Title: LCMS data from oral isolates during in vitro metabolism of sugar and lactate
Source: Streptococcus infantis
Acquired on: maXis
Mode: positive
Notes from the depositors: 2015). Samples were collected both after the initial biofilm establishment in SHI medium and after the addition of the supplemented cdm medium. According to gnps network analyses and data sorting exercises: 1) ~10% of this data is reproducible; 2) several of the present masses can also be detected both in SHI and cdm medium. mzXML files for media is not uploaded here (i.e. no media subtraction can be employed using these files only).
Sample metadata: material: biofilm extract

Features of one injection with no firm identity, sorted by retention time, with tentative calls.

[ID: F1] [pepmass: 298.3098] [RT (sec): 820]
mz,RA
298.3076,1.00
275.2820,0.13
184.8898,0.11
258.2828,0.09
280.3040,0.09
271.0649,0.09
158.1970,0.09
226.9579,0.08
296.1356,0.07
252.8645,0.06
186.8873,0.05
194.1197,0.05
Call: Ion formula probably C19H40NO+. This scan alone may not settle the call.

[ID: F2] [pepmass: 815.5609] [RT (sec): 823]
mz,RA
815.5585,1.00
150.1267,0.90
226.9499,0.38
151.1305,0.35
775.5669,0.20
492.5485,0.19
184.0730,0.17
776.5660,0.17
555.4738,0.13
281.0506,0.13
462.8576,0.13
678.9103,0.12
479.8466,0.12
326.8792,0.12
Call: Ion formula probably C46H81NaO8P+. Another ion of the same compound would help confirm this. Much of the strong signal is not assigned to this ion.

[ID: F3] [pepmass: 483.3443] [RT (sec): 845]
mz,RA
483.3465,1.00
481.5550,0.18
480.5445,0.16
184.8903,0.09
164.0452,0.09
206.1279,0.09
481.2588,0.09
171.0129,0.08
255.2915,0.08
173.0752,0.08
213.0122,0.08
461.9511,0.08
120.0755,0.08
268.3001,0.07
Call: Formula: undetermined. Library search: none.

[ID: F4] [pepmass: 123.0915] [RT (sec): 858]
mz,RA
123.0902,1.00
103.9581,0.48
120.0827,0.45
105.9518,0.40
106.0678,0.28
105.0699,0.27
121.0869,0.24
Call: Ion formula C7H11N2+; adduct and structure open. This scan alone may not settle the call.
